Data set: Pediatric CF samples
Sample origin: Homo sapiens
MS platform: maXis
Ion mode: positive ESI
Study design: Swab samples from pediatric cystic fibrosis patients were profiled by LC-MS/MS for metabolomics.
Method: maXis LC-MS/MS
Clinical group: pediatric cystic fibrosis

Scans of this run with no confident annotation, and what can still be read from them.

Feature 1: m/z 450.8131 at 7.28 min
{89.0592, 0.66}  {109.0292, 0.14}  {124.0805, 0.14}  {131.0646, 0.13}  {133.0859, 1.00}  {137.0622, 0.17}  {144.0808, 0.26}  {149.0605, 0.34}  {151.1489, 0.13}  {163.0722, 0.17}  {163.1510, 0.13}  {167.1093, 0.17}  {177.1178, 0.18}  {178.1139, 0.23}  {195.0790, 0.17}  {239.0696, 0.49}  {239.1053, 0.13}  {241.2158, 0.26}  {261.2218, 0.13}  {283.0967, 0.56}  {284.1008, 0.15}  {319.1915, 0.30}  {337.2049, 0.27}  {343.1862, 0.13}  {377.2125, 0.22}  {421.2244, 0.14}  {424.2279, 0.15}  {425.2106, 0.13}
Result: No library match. No confident formula. Fragments with one fitting formula: 144.0808 C10H10N+, 133.0859 C6H13O3+, 89.0592 C4H9O2+.

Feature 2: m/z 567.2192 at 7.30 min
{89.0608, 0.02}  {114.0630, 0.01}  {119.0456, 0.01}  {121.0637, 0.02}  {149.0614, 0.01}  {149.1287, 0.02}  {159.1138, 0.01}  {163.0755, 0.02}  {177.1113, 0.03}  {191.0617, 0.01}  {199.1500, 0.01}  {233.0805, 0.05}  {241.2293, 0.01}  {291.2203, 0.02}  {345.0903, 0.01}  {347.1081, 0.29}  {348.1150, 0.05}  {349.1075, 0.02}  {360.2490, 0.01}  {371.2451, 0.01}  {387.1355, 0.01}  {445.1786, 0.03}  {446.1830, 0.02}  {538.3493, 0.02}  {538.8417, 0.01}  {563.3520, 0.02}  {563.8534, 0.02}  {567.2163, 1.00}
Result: Ion formula probably C29H36NaO10+. This scan alone may not settle the call.
Peaks: 121.0637 = C8H9O+; 163.0755 = C10H11O2+; 177.1113 = C8H17O4+; 233.0805 = C13H13O4+; 347.1081 = C16H20NaO7+; 349.1075 = C21H17O5+; 567.2163 = C29H36NaO10+ precursor

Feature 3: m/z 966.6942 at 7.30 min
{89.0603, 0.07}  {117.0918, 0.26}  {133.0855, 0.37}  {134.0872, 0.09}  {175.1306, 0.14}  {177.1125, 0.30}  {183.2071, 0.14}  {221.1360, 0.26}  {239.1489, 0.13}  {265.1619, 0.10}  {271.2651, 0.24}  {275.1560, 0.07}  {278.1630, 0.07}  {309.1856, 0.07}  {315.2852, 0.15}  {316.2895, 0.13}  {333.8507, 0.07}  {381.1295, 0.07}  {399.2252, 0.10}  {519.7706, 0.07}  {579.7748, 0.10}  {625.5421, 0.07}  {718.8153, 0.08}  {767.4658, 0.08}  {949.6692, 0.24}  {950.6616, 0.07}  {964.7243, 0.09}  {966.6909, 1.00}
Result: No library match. No confident formula. Mass differences fit NH3 to 949.6692. Fragments with one fitting formula: 133.0855 C6H13O3+, 89.0603 C4H9O2+.

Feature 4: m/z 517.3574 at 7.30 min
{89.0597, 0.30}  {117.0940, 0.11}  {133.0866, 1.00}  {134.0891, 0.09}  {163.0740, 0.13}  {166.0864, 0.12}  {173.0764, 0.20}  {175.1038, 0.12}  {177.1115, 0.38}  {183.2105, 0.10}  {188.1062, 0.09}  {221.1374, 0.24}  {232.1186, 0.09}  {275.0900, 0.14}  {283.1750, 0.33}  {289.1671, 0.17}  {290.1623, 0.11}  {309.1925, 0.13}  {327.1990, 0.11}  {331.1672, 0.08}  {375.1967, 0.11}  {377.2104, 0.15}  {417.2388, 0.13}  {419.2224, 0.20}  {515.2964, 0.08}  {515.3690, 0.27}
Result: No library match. No confident formula. Fragments with one fitting formula: 166.0864 C9H12NO2+, 89.0597 C4H9O2+.

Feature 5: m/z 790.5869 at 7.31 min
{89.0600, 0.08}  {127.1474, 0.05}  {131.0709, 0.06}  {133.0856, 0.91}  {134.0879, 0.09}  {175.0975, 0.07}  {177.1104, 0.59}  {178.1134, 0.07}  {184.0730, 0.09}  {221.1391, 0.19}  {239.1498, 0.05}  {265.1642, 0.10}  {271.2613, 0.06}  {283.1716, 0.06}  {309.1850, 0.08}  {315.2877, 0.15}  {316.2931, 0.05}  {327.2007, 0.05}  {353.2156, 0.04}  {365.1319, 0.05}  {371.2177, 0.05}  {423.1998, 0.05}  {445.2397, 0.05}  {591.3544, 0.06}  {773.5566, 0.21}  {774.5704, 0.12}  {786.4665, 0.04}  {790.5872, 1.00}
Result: Ion formula probably C39H84NO14+.
Peaks: 89.0600 = C4H9O2+; 127.1474 = C9H19+; 133.0856 = C6H13O3+; 265.1642 = C12H25O6+; 271.2613 = C17H35O2+; 309.1850 = C21H25O2+; 315.2877 = C19H39O3+; 327.2007 = C14H31O8+; 353.2156 = C16H33O8+; 591.3544 = C26H55O14+; 773.5566 = C39H81O14+ (loss of NH3); 790.5872 = C39H84NO14+ precursor
Structure candidates for C39H80O14 [M+NH4]+, most likely first: CCCCCCCCCCCCCOCCOCCOCCOCCOCCOCCOCCOCCOCCOCCOCCOCCOCCO, p=0.22; CC(C)CCCCCCCCCCOCCOCCOCCOCCOCCOCCOCCOCCOCCOCCOCCOCCOCCO, p=0.04; other, p=0.74

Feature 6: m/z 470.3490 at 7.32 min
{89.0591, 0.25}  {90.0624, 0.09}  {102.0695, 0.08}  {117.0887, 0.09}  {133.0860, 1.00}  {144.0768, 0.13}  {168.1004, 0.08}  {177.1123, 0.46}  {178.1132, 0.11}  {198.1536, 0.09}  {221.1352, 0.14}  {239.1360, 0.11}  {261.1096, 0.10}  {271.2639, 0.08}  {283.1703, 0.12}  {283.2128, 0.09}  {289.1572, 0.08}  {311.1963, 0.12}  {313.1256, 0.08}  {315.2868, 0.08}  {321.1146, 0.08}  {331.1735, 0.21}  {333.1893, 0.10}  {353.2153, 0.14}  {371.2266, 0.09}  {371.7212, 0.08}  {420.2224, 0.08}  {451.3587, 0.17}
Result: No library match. No confident formula. Fragments with one fitting formula: 133.0860 C6H13O3+, 89.0591 C4H9O2+.

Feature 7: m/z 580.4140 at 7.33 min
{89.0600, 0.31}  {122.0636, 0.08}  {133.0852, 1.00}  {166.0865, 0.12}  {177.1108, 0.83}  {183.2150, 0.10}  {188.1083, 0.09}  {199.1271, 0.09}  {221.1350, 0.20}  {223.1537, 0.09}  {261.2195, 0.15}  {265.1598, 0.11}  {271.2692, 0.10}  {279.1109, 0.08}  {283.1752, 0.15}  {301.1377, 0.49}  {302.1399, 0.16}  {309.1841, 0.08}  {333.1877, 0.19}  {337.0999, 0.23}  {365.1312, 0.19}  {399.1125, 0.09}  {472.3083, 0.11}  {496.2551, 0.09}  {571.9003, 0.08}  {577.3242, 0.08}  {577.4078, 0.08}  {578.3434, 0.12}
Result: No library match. No confident formula. Fragments with one fitting formula: 166.0865 C9H12NO2+, 89.0600 C4H9O2+.

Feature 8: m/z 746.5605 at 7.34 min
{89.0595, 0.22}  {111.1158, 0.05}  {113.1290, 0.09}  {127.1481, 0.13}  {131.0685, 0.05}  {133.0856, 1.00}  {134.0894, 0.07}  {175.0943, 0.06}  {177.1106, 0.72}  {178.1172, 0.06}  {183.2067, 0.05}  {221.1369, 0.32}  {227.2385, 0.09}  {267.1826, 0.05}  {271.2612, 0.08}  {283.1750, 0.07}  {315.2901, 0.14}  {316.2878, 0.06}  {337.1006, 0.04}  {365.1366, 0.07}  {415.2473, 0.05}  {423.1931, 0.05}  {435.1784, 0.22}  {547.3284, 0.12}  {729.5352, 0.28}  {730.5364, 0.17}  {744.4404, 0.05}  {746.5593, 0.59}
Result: Ion formula probably C37H80NO13+.
Peaks: 89.0595 = C4H9O2+; 111.1158 = C8H15+; 127.1481 = C9H19+; 133.0856 = C6H13O3+; 221.1369 = C10H21O5+; 271.2612 = C17H35O2+; 283.1750 = C12H27O7+; 315.2901 = C19H39O3+; 547.3284 = C24H51O13+; 729.5352 = C37H77O13+ (loss of NH3); 746.5593 = C37H80NO13+ precursor
Structure candidates for C37H76O13 [M+NH4]+, most likely first: CCCCCCCCCCCCCOCCOCCOCCOCCOCCOCCOCCOCCOCCOCCOCCOCCO, p=0.28; CC(C)CCCCCCCCCCOCCOCCOCCOCCOCCOCCOCCOCCOCCOCCOCCOCCO, p=0.04; CCCCCCC(CCCCC)COCCOCCOCCOCCOCCOCCOCCOCCOCCOCCOCCOCCO, p=0.03; other, p=0.65

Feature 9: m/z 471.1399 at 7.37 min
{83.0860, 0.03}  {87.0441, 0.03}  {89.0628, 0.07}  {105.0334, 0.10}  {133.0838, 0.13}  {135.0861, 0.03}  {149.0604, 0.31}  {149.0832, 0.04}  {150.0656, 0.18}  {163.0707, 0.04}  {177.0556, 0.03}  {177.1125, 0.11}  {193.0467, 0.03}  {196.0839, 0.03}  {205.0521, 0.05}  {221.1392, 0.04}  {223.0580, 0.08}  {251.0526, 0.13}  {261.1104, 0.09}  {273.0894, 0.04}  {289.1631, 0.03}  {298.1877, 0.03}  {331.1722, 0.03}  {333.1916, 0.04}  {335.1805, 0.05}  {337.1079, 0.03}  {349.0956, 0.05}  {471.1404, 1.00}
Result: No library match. No confident formula. Fragments with one fitting formula: 87.0441 C4H7O2+, 83.0860 C6H11+.

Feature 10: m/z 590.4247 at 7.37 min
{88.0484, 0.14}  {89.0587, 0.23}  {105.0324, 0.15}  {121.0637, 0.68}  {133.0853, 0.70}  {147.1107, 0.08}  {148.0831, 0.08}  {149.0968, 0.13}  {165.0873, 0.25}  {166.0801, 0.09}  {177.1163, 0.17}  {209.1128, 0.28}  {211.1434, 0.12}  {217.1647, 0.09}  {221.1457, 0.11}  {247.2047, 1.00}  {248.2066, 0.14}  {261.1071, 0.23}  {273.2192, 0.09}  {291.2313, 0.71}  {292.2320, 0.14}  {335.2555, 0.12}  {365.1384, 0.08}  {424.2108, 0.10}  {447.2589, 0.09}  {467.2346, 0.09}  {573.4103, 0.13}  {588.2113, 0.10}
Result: Tentatively CCCCCCCCCc1ccc(OCCOCCOCCOCCOCCOCCOCCOCCO)cc1 (C31H56O9, [M+NH4]+). This scan alone may not settle the call.
Peaks: 105.0324 = C7H5O+; 121.0637 = C8H9O+; 247.2047 = C17H27O+; 273.2192 = C19H29O+; 291.2313 = C19H31O2+; 447.2589 = C22H39O9+
Structure candidates for C31H56O9 [M+NH4]+, most likely first: CCCCCCCCCc1ccc(OCCOCCOCCOCCOCCOCCOCCOCCO)cc1, p=0.66; other, p=0.34

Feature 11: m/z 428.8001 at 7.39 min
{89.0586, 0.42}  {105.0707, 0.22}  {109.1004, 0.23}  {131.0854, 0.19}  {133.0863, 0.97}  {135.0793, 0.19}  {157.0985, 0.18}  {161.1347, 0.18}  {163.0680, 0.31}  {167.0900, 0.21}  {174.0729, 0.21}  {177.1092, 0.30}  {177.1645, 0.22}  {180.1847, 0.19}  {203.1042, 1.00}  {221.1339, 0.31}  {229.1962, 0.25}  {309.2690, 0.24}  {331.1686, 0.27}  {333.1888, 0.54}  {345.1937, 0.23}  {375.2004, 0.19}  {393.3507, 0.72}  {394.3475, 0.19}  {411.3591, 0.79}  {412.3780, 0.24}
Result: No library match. No confident formula. Fragments with one fitting formula: 133.0863 C6H13O3+, 131.0854 C10H11+, 109.1004 C8H13+, 89.0586 C4H9O2+.

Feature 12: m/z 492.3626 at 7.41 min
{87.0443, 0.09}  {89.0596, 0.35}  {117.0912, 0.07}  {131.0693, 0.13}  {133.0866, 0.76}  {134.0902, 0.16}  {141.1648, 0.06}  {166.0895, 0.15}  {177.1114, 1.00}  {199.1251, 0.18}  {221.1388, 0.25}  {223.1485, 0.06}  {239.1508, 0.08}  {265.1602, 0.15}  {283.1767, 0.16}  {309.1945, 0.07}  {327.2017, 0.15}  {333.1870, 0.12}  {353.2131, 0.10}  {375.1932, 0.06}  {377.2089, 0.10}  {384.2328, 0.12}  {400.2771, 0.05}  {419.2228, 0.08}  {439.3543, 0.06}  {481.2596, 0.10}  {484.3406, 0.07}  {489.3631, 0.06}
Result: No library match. No confident formula. Fragments with one fitting formula: 117.0912 C6H13O2+, 89.0596 C4H9O2+, 87.0443 C4H7O2+.

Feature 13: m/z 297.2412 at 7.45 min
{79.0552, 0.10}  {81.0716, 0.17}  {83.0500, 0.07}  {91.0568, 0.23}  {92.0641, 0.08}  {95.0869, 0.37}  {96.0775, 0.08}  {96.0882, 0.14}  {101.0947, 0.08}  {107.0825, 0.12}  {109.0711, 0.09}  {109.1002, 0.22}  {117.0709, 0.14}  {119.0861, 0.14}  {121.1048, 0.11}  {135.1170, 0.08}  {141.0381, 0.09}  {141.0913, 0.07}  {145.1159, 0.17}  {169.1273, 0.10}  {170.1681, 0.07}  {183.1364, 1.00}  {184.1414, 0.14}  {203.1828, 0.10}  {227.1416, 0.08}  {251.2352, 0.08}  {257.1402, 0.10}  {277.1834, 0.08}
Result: Ion formula probably C18H33O3+.

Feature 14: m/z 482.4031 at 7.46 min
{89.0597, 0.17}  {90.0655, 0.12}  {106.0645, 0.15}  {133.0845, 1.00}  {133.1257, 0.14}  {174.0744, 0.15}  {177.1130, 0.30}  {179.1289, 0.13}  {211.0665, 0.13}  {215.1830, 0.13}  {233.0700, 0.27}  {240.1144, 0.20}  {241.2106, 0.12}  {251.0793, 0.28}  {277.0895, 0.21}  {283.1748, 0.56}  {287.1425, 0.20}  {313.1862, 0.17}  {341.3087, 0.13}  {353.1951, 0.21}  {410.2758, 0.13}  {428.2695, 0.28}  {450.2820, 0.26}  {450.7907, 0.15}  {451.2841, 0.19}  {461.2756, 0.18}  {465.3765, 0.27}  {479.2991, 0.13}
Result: Composition C25H56NO7+; not identified further. This scan alone may not settle the call.

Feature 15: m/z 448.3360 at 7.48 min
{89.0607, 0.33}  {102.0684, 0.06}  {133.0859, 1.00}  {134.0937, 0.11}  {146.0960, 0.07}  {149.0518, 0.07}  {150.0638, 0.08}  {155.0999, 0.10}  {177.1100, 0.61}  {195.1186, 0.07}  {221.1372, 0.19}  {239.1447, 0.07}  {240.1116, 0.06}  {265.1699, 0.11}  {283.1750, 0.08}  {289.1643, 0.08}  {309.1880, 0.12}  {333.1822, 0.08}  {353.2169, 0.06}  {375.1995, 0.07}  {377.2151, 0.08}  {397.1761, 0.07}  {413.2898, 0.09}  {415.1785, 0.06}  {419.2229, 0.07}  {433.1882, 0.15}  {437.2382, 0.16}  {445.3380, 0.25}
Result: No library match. No confident formula. Fragments with one fitting formula: 146.0960 C10H12N+, 133.0859 C6H13O3+.

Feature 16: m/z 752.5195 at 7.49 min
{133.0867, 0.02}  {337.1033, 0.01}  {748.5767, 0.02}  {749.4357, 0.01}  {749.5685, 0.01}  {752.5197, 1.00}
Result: Ion formula probably C42H75NO8P+. This scan alone may not settle the call.

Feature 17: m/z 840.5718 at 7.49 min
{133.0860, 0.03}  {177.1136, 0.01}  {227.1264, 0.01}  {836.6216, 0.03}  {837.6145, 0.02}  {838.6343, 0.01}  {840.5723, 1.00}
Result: Ion formula probably C46H83NO10P+. This scan alone may not settle the call.

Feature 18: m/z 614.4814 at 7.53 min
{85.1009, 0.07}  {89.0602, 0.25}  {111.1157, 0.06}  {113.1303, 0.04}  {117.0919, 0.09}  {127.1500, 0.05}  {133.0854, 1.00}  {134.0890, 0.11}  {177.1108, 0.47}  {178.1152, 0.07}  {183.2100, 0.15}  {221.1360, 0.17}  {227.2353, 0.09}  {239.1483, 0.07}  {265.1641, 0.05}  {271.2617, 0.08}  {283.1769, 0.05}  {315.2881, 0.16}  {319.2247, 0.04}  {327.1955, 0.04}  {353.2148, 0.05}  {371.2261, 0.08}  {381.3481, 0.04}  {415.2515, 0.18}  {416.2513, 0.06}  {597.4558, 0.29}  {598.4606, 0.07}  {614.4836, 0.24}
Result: Tentatively CCCCCCCCCCCCCOCCOCCOCCOCCOCCOCCOCCOCCOCCO or a related isomer (C31H64O10, [M+NH4]+). Likely class: Organooxygen compounds.
Peaks: 85.1009 = C6H13+; 89.0602 = C4H9O2+; 111.1157 = C8H15+; 133.0854 = C6H13O3+; 177.1108 = C8H17O4+; 183.2100 = C13H27+; 227.2353 = C15H31O+; 239.1483 = C10H23O6+; 265.1641 = C12H25O6+; 271.2617 = C17H35O2+; 315.2881 = C19H39O3+; 371.2261 = C16H35O9+; 415.2515 = C18H39O10+; 597.4558 = C31H65O10+ (loss of NH3); 614.4836 = C31H68NO10+ precursor
Structure candidates for C31H64O10 [M+NH4]+, most likely first: CCCCCCCCCCCCCOCCOCCOCCOCCOCCOCCOCCOCCOCCO, p=0.37; CC(C)CCCCCCCCCCOCCOCCOCCOCCOCCOCCOCCOCCOCCO, p=0.06; CCCCCCCCCCC(C)COCCOCCOCCOCCOCCOCCOCCOCCOCCO, p=0.04; other, p=0.53

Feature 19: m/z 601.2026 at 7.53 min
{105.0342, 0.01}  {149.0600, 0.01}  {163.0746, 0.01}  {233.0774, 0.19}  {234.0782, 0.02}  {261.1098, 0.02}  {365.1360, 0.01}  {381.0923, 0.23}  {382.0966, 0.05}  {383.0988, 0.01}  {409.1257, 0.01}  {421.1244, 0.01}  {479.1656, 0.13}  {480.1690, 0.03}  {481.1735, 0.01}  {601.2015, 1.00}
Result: Ion formula probably C32H34NaO10+. This scan alone may not settle the call.
Peaks: 163.0746 = C10H11O2+; 233.0774 = C11H14NaO4+; 261.1098 = C13H18NaO4+; 381.0923 = C19H18NaO7+; 421.1244 = C22H22NaO7+; 479.1656 = C25H28NaO8+; 601.2015 = C32H34NaO10+ precursor
